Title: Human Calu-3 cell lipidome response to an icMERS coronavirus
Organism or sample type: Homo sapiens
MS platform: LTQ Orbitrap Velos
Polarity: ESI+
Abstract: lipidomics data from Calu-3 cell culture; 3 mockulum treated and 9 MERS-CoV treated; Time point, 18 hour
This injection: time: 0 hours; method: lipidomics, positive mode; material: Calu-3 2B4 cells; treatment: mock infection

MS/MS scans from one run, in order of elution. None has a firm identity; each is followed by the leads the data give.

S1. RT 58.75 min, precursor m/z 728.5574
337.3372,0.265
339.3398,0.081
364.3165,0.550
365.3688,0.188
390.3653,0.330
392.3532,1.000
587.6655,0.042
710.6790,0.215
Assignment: Best ion formula, uncertain: C41H79NO7P+. This scan alone may not settle the call.

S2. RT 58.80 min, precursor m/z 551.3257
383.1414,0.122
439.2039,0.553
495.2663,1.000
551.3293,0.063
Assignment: [M+H]+ of C34H47O4P; best candidate, uncertain: bis(2,4-ditert-butylphenyl) phenyl phosphate, CC(C)(C)c1ccc(OP(=O)(Oc2ccccc2)Oc2ccc(C(C)(C)C)cc2C(C)(C)C)c(C(C)(C)C)c1. Class: Organic phosphoric acids and derivatives.
Possible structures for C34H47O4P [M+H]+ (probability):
  54% bis(2,4-ditert-butylphenyl) phenyl phosphate, CC(C)(C)c1ccc(OP(=O)(Oc2ccccc2)Oc2ccc(C(C)(C)C)cc2C(C)(C)C)c(C(C)(C)C)c1
  46% not listed
Annotated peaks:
  m/z 383.1414 C22H24O4P+
  m/z 439.2039 C26H32O4P+
  m/z 495.2663 C30H40O4P+
  m/z 551.3293 C34H48O4P+ precursor

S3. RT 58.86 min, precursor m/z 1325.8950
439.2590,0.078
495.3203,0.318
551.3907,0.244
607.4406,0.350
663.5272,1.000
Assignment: The ion is C84H127O8P2+. Another ion of the same compound would help confirm this. Much of the strong signal is not assigned to this ion.

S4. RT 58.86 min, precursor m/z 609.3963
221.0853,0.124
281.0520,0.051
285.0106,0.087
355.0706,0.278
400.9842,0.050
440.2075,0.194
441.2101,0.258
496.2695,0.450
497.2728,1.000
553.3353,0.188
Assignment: Reads as siloxane background ion.

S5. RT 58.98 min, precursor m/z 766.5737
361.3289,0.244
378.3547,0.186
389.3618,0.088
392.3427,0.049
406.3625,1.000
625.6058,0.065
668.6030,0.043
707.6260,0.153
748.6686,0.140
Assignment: Best ion formula, uncertain: C44H81NO7P+. This scan alone may not settle the call.

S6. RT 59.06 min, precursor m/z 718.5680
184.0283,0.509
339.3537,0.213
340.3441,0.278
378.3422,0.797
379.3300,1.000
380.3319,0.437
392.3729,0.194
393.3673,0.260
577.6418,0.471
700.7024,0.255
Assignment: Best ion formula, uncertain: C40H81NO7P+. This scan alone may not settle the call.

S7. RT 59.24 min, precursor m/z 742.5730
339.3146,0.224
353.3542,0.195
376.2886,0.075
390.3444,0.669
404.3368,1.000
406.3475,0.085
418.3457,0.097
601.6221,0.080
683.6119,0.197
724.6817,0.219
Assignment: Best ion formula, uncertain: C42H81NO7P+.

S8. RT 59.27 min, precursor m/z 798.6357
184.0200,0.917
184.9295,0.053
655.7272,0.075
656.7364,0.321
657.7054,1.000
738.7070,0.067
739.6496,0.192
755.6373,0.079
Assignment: Best ion formula, uncertain: C46H89NO7P+. This scan alone may not settle the call. Much of the strong signal is not assigned to this ion.

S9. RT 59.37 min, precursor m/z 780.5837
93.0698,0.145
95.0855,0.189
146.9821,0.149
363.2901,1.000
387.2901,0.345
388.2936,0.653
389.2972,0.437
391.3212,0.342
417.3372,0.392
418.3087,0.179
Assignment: Best ion formula, uncertain: C45H83NO7P+. This scan alone may not settle the call.
Annotated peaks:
  m/z 93.0698 C7H9+
  m/z 95.0855 C7H11+
  m/z 363.2901 C23H39O3+
  m/z 387.2901 C25H39O3+
  m/z 391.3212 C25H43O3+
  m/z 417.3372 C27H45O3+

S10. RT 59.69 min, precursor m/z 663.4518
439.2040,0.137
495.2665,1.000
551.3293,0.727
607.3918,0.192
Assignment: [M+H]+ of C42H63O4P; probably Tris(2,4-di-tert-butylphenyl)phosphate, CC(C)(C)c1ccc(OP(=O)(Oc2ccc(C(C)(C)C)cc2C(C)(C)C)Oc2ccc(C(C)(C)C)cc2C(C)(C)C)c(C(C)(C)C)c1 or a near isomer. Class: Organic phosphoric acids and derivatives.
Possible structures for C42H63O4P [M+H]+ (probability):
  40% Tris(2,4-di-tert-butylphenyl)phosphate, CC(C)(C)c1ccc(OP(=O)(Oc2ccc(C(C)(C)C)cc2C(C)(C)C)Oc2ccc(C(C)(C)C)cc2C(C)(C)C)c(C(C)(C)C)c1
  4% tris(3,5-ditert-butylphenyl) phosphate, CC(C)(C)c1cc(OP(=O)(Oc2cc(C(C)(C)C)cc(C(C)(C)C)c2)Oc2cc(C(C)(C)C)cc(C(C)(C)C)c2)cc(C(C)(C)C)c1
  56% not listed
Annotated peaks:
  m/z 439.2040 C26H32O4P+
  m/z 495.2665 C30H40O4P+
  m/z 551.3293 C34H48O4P+
  m/z 607.3918 C38H56O4P+

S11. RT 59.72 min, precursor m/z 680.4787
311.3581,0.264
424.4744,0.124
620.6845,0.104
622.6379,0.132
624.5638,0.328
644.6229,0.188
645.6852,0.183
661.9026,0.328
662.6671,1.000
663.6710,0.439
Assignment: Best ion formula, uncertain: C42H67NO4P+. Another ion of the same compound would help confirm this.

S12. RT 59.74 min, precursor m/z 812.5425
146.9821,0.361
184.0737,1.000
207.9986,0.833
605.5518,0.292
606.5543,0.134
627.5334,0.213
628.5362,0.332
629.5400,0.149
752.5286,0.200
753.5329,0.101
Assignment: Likely the lipid PS 38:4 (C44H78NO10P, [M+H]+).
Annotated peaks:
  m/z 184.0737 C5H15NO4P+
  m/z 605.5518 C39H73O4+
  m/z 627.5334 C41H71O4+
  m/z 753.5329 C42H76NO8P+•

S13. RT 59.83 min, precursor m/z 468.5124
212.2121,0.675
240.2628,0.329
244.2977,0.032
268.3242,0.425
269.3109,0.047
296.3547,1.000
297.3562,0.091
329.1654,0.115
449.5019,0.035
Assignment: Best ion formula, uncertain: C31H66NO+. This scan alone may not settle the call. Much of the strong signal is not assigned to this ion.

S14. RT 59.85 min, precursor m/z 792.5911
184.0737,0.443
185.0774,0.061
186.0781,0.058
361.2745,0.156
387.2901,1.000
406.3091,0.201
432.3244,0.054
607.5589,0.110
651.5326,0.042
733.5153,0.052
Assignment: Best ion formula, uncertain: C46H83NO7P+. Class: Glycerophospholipids.
Annotated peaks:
  m/z 184.0737 C5H15NO4P+
  m/z 361.2745 C23H37O3+
  m/z 387.2901 C25H39O3+
  m/z 733.5153 C43H74O7P+

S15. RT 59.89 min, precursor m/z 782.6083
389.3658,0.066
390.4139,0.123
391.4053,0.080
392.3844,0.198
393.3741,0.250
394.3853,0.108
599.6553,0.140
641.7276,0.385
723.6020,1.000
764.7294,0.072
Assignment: Best ion formula, uncertain: C45H85NO7P+. This scan alone may not settle the call.
